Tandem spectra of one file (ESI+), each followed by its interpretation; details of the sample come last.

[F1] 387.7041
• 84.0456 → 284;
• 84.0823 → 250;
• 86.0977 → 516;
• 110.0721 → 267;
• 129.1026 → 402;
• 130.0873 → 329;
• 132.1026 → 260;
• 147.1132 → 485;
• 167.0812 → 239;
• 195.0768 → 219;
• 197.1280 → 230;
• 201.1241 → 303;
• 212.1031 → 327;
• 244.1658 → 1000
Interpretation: Low-mass fragments fit 132.1026 C6H14NO2+, 110.0721 C5H8N3+. Formula: undetermined. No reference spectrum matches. RT 2.8 min.

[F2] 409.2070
• 84.0452 → 109 <C4H6NO+>;
• 84.0829 → 114;
• 86.0980 → 351;
• 110.0719 → 208 <C5H8N3+>;
• 120.0816 → 456;
• 129.1028 → 367;
• 130.0874 → 200;
• 136.0760 → 1000;
• 137.0795 → 126;
• 147.1131 → 338;
• 156.0784 → 107;
• 165.0567 → 114;
• 182.1296 → 122 <C9H16N3O+>;
• 183.1130 → 220 <C9H15N2O2+>
Interpretation: Tentative composition C19H29N4O6+. This scan alone may not settle the call. Confidence 0.66. RT 2.8 min.

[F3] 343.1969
• 70.0678 → 423;
• 84.0825 → 235;
• 86.0982 → 348;
• 110.0711 → 256 <C5H8N3+>;
• 125.0712 → 320 <C6H9N2O+>;
• 129.1030 → 283;
• 130.0868 → 248;
• 136.0756 → 602;
• 147.1131 → 260;
• 229.1543 → 589;
• 239.1393 → 1000 <C12H19N2O3+>;
• 267.1346 → 234 <C13H19N2O4+>;
• 285.1360 → 182;
• 309.1452 → 800
Interpretation: C15H27N4O5+; most likely C15H26N4O5 as [M+H]+. No structure assigned. Confidence 0.88. RT 2.8 min.

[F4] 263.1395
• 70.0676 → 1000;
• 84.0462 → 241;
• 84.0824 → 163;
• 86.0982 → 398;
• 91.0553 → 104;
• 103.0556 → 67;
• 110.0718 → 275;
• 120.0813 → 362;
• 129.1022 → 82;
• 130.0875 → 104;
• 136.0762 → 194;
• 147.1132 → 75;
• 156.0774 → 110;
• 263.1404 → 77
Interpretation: Tentative composition C14H19N2O3+. This scan alone may not settle the call. Some main peaks are unassigned, so the spectrum may be mixed. RT 2.8 min.

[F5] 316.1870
• 70.0675 → 468;
• 72.0830 → 420;
• 84.0826 → 800;
• 86.0981 → 947;
• 110.0724 → 745 <C5H8N3+>;
• 120.0813 → 438;
• 129.1021 → 998;
• 130.0866 → 799;
• 136.0754 → 575;
• 147.1133 → 1000;
• 157.0974 → 500 <C7H13N2O2+>;
• 159.1139 → 662 <C7H15N2O2+>;
• 229.1555 → 439 <C11H21N2O3+>;
• 244.1660 → 601 <C11H22N3O3+>
Interpretation: C14H26N3O5+; most likely C14H25N3O5 as [M+H]+. No structure assigned. Confidence 0.75. RT 2.9 min.

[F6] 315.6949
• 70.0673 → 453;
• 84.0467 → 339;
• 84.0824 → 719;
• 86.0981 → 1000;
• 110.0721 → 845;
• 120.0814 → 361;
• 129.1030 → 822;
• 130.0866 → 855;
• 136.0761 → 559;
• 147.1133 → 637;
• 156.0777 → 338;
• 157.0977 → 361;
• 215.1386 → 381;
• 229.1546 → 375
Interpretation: Low-mass fragments fit 110.0721 C5H8N3+. Formula: undetermined. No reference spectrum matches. RT 2.9 min.

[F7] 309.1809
• 70.0677 → 359;
• 84.0457 → 348;
• 84.0821 → 692;
• 86.0979 → 878;
• 110.0718 → 621;
• 120.0816 → 1000;
• 129.1028 → 708;
• 130.0872 → 571;
• 136.0757 → 548;
• 140.0700 → 224;
• 143.1201 → 219;
• 147.1133 → 602;
• 175.1182 → 312;
• 201.1234 → 225 <C9H17N2O3+>
Interpretation: Tentative composition C16H25N2O4+. Confidence 0.71. RT 2.9 min.

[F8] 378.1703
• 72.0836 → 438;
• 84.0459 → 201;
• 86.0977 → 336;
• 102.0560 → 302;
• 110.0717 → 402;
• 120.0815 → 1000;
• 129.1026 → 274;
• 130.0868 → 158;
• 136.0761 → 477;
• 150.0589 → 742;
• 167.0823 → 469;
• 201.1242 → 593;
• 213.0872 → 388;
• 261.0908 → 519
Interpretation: Low-mass fragments fit 167.0823 C8H11N2O2+, 110.0717 C5H8N3+. Formula: undetermined. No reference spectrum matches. RT 2.9 min.

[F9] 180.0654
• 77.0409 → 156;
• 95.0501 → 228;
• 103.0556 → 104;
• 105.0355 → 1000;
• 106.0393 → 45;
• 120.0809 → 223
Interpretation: Likely Hippuric acid, O=C(O)CNC(=O)c1ccccc1 (C9H9NO3, [M+H]+). Some main peaks are unassigned, so the spectrum may be mixed. RT 2.9 min.

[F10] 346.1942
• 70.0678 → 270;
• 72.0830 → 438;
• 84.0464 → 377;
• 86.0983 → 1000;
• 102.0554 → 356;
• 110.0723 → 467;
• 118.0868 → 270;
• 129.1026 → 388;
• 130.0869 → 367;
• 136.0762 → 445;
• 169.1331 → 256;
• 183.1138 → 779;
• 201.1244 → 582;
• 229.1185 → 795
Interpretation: Low-mass fragments fit 118.0868 C5H12NO2+, 102.0554 C4H8NO2+. Formula: undetermined. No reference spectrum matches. RT 2.9 min.

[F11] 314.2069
• 70.0676 → 833;
• 84.0827 → 485;
• 86.0984 → 1000;
• 110.0719 → 751 <C5H8N3+>;
• 120.0815 → 956;
• 129.1030 → 525;
• 130.0868 → 578;
• 136.0760 → 523;
• 147.1134 → 421;
• 156.0773 → 271 <C6H10N3O2+>;
• 169.1340 → 721 <C9H17N2O+>;
• 215.1393 → 892;
• 229.1545 → 299 <C11H21N2O3+>;
• 285.1364 → 300
Interpretation: Tentative composition C15H28N3O4+. This ion alone may not settle the call. Confidence 0.78. RT 2.9 min.

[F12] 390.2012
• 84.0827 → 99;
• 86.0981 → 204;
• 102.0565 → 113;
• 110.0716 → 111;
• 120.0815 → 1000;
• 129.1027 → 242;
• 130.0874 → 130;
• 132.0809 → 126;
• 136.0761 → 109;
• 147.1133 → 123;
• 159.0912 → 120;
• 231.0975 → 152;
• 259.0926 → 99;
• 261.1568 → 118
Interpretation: Low-mass fragments fit 132.0809 C9H10N+, 110.0716 C5H8N3+. Formula: undetermined. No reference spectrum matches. RT 2.9 min.

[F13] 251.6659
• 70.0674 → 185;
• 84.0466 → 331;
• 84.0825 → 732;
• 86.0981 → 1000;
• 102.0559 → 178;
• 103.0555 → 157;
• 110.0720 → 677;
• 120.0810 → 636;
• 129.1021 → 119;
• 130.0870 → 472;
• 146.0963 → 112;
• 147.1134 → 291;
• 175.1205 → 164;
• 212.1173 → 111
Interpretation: Formula: undetermined. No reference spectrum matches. RT 3.0 min.

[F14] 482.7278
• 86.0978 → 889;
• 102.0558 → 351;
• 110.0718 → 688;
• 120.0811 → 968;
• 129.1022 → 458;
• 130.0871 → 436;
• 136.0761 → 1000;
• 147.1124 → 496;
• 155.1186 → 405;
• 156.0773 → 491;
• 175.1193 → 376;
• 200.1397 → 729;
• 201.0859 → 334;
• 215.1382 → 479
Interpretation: Low-mass fragments fit 156.0773 C6H10N3O2+, 155.1186 C8H15N2O+, 110.0718 C5H8N3+, 102.0558 C4H8NO2+. Formula: undetermined. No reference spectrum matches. RT 3.0 min.

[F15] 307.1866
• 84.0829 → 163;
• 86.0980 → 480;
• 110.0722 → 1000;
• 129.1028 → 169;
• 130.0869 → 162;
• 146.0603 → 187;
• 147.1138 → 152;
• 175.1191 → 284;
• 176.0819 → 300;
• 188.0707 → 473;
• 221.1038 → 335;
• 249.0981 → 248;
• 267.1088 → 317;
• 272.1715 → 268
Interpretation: Formula: undetermined. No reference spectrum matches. RT 3.0 min.

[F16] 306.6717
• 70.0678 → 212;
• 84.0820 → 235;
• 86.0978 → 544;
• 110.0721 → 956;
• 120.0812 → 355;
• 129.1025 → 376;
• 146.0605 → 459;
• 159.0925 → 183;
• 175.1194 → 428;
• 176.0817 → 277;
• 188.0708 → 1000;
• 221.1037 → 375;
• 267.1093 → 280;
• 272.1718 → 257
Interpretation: Formula: undetermined. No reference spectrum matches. RT 3.0 min.

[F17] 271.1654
• 84.0819 → 40 <C5H10N+>;
• 94.0665 → 73;
• 98.0971 → 40 <C6H12N+>;
• 101.0608 → 45 <C5H9O2+>;
• 108.0808 → 61 <C7H10N+>;
• 110.0717 → 47;
• 120.0820 → 69;
• 126.0919 → 59 <C7H12NO+>;
• 136.0765 → 199;
• 144.1025 → 59 <C7H14NO2+>;
• 152.0711 → 43 <C8H10NO2+>;
• 154.0866 → 124 <C8H12NO2+>;
• 171.1129 → 81 <C8H15N2O2+>;
• 271.1656 → 1000 <C13H23N2O4+ (precursor)>
Interpretation: C13H23N2O4+; most likely C13H22N2O4 as [M+H]+. No structure assigned. Confidence 0.76. RT 3.0 min.
Candidates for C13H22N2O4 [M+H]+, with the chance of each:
- O=C(O)CCCCN=CCC=NCCCCC(=O)O (in silico), p=0.10
- none of these, p=0.90

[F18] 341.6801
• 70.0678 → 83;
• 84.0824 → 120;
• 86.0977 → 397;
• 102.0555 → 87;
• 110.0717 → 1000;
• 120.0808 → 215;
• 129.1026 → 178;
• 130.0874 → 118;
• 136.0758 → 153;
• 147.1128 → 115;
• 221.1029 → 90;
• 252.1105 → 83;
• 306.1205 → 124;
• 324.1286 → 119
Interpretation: Low-mass fragments fit 110.0717 C5H8N3+, 102.0555 C4H8NO2+. Formula: undetermined. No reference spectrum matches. RT 3.0 min.

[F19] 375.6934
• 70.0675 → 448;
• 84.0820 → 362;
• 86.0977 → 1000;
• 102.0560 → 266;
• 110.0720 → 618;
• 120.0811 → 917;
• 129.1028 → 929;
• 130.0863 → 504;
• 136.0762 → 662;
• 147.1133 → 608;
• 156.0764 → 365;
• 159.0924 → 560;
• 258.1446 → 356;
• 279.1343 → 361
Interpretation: Low-mass fragments fit 159.0924 C10H11N2+, 110.0720 C5H8N3+. Formula: undetermined. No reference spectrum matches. RT 3.0 min.

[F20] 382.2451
• 72.0827 → 68;
• 86.0983 → 121;
• 110.0720 → 1000 <C5H8N3+>;
• 120.0814 → 116;
• 129.1029 → 98;
• 130.0871 → 73;
• 136.0763 → 319;
• 147.1127 → 76;
• 156.0770 → 127 <C6H10N3O2+>;
• 171.1501 → 86 <C9H19N2O+>;
• 178.1339 → 389 <C10H16N3+>;
• 187.1075 → 99 <C8H15N2O3+>;
• 223.1558 → 479 <C11H19N4O+>;
• 251.1512 → 173 <C12H19N4O2+>
Interpretation: Tentatively CCC(C)C(NC(=O)C(Cc1cnc[nH]1)NC(=O)C(N)CC(C)C)C(=O)O or a related isomer (C18H31N5O4, [M+H]+). Class: Polypeptides. Confidence 0.52. RT 3.0 min.

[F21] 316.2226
• 72.0834 → 373;
• 84.0828 → 167;
• 86.0978 → 1000;
• 110.0723 → 198 <C5H8N3+>;
• 120.0804 → 194;
• 128.1077 → 143 <C7H14NO+>;
• 129.1024 → 143;
• 130.0863 → 195;
• 136.0771 → 113;
• 147.1133 → 182;
• 171.1494 → 334 <C9H19N2O+>;
• 173.1285 → 706 <C8H17N2O2+>;
• 175.1204 → 122;
• 187.1444 → 120 <C9H19N2O2+>
Interpretation: C15H30N3O4+; most likely C15H29N3O4 as [M+H]+. No structure assigned. Confidence 0.94. RT 3.0 min.

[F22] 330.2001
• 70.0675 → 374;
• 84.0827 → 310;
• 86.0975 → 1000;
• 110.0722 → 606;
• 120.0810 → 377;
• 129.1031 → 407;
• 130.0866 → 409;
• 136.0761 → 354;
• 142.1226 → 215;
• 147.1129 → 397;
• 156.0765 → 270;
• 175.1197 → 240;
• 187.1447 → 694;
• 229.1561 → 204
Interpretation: Low-mass fragments fit 142.1226 C8H16NO+. Formula: undetermined. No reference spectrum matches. RT 3.0 min.

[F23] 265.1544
• 70.0669 → 29;
• 72.0829 → 266;
• 84.0828 → 37;
• 86.0986 → 51;
• 91.0544 → 25;
• 103.0552 → 109 <C8H7+>;
• 104.0576 → 25;
• 110.0720 → 42;
• 116.0714 → 123 <C5H10NO2+>;
• 120.0813 → 1000;
• 121.0841 → 85;
• 130.0851 → 29;
• 131.0500 → 22;
• 166.0876 → 94 <C9H12NO2+>
Interpretation: C14H21N2O3+; most likely C14H20N2O3 as [M+H]+. No structure assigned. Class: Carboxylic acids and derivatives. Confidence 0.97. RT 3.1 min.
Candidates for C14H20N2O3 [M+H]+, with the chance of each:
- Valylphenylalanine, CC(C)C(N)C(=O)NC(Cc1ccccc1)C(=O)O, p=0.10
- none of these, p=0.90

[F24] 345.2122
• 70.0675 → 243;
• 84.0830 → 196;
• 86.0982 → 1000;
• 110.0717 → 200 <C5H8N3+>;
• 120.0812 → 209;
• 127.0877 → 289 <C6H11N2O+>;
• 129.1023 → 226;
• 130.0876 → 255;
• 141.1025 → 434 <C7H13N2O+>;
• 147.1132 → 251;
• 152.0705 → 189 <C8H10NO2+>;
• 169.0972 → 210 <C8H13N2O2+>;
• 186.1239 → 401 <C8H16N3O2+>;
• 215.1390 → 543
Interpretation: C15H29N4O5+; most likely C15H28N4O5 as [M+H]+. No structure assigned. Confidence 0.92. RT 3.1 min.
Candidates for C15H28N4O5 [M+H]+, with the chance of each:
- Asn-Val-Leu, CC(C)CC(NC(=O)C(NC(=O)C(N)CC(N)=O)C(C)C)C(=O)O, p=0.19
- Asn-Val-Ile, CCC(C)C(NC(=O)C(NC(=O)C(N)CC(N)=O)C(C)C)C(=O)O, p=0.05
- none of these, p=0.76

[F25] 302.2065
• 70.0676 → 147;
• 72.0821 → 145;
• 84.0455 → 131 <C4H6NO+>;
• 84.0825 → 216;
• 86.0979 → 1000;
• 110.0722 → 218 <C5H8N3+>;
• 120.0810 → 327;
• 129.1024 → 307;
• 130.0866 → 293;
• 136.0770 → 142;
• 143.1184 → 139 <C7H15N2O+>;
• 147.1125 → 215;
• 157.1335 → 496 <C8H17N2O+>;
• 175.1188 → 180
Interpretation: C14H28N3O4+; most likely C14H27N3O4 as [M+H]+. No structure assigned. This scan alone may not settle the call. Confidence 0.79. RT 3.1 min.
Candidates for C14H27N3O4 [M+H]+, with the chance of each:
- Ala-Leu-Val, CC(C)CC(NC(=O)C(C)N)C(=O)NC(C(=O)O)C(C)C, p=0.09
- Ala-Ile-Val, CCC(C)C(NC(=O)C(C)N)C(=O)NC(C(=O)O)C(C)C, p=0.08
- none of these, p=0.83

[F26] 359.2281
• 72.0831 → 208;
• 84.0460 → 376;
• 86.0980 → 552;
• 102.0553 → 246 <C4H8NO2+>;
• 120.0813 → 215;
• 129.1028 → 185;
• 138.0916 → 307 <C8H12NO+>;
• 147.1134 → 174;
• 182.1293 → 442 <C9H16N3O+>;
• 183.1129 → 1000 <C9H15N2O2+>;
• 196.1446 → 318 <C10H18N3O+>;
• 197.1287 → 280 <C10H17N2O2+>;
• 200.1387 → 195;
• 201.1236 → 563 <C9H17N2O3+>
Interpretation: Tentatively Gln-Val-Leu, CC(C)CC(NC(=O)C(NC(=O)C(N)CCC(N)=O)C(C)C)C(=O)O or a related isomer (C16H30N4O5, [M+H]+). Confidence 0.51. RT 3.1 min.
Candidates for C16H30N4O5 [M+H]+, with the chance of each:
- Gln-Val-Leu, CC(C)CC(NC(=O)C(NC(=O)C(N)CCC(N)=O)C(C)C)C(=O)O, p=0.28
- Gln-Val-Ile, CCC(C)C(NC(=O)C(NC(=O)C(N)CCC(N)=O)C(C)C)C(=O)O, p=0.08
- none of these, p=0.64

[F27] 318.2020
• 72.0829 → 124;
• 84.0824 → 39;
• 86.0980 → 358;
• 102.0924 → 61 <C5H12NO+>;
• 110.0727 → 56;
• 114.0919 → 147 <C6H12NO+>;
• 120.0814 → 104;
• 129.1028 → 42;
• 143.1177 → 130 <C7H15N2O+>;
• 159.1135 → 1000 <C7H15N2O2+>;
• 160.1160 → 71;
• 173.1283 → 201 <C8H17N2O2+>;
• 187.1075 → 51 <C8H15N2O3+>;
• 219.1128 → 48 <C12H15N2O2+>
Interpretation: Tentatively Ser-Val-Leu, CC(C)CC(NC(=O)C(NC(=O)C(N)CO)C(C)C)C(=O)O or a related isomer (C14H27N3O5, [M+H]+). Class: Carboxylic acids and derivatives. Confidence 0.51. RT 3.1 min.
Candidates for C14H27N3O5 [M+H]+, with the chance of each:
- Ser-Val-Ile, CCC(C)C(NC(=O)C(NC(=O)C(N)CO)C(C)C)C(=O)O, p=0.20
- Ser-Val-Leu, CC(C)CC(NC(=O)C(NC(=O)C(N)CO)C(C)C)C(=O)O, p=0.15
- Ser-Leu-Val, CC(C)CC(NC(=O)C(N)CO)C(=O)NC(C(=O)O)C(C)C, p=0.07
- none of these, p=0.58

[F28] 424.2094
• 84.0464 → 206;
• 86.0979 → 1000;
• 110.0720 → 222 <C5H8N3+>;
• 120.0809 → 330;
• 136.0763 → 831;
• 147.1129 → 241;
• 165.0551 → 285 <C9H9O3+>;
• 182.0815 → 539 <C9H12NO3+>;
• 197.1292 → 207 <C10H17N2O2+>;
• 201.1244 → 208 <C9H17N2O3+>;
• 215.1396 → 469;
• 244.1661 → 261 <C11H22N3O3+>;
• 247.1073 → 271;
• 293.1116 → 342
Interpretation: Ion formula C20H30N3O7+; adduct and structure open. Class: Polypeptides. Confidence 0.97. RT 3.1 min.

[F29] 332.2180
• 72.0833 → 87;
• 74.0624 → 74;
• 84.0823 → 77;
• 86.0982 → 197;
• 101.0721 → 127 <C4H9N2O+>;
• 110.0723 → 67 <C5H8N3+>;
• 120.0811 → 170;
• 128.1075 → 237 <C7H14NO+>;
• 129.1034 → 135;
• 130.0863 → 83;
• 173.1288 → 1000 <C8H17N2O2+>;
• 174.1305 → 67;
• 187.1440 → 95 <C9H19N2O2+>;
• 201.1237 → 70 <C9H17N2O3+>
Interpretation: C15H30N3O5+; most likely C15H29N3O5 as [M+H]+. No structure assigned. Class: Carboxylic acids and derivatives. Confidence 0.97. RT 3.1 min.
Candidates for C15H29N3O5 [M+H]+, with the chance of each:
- Thr-Val-Ile, CCC(C)C(NC(=O)C(NC(=O)C(N)C(C)O)C(C)C)C(=O)O, p=0.19
- Thr-Val-Leu, CC(C)CC(NC(=O)C(NC(=O)C(N)C(C)O)C(C)C)C(=O)O, p=0.17
- none of these, p=0.64

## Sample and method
Source: Mus musculus
Instrument: maXis
Preparation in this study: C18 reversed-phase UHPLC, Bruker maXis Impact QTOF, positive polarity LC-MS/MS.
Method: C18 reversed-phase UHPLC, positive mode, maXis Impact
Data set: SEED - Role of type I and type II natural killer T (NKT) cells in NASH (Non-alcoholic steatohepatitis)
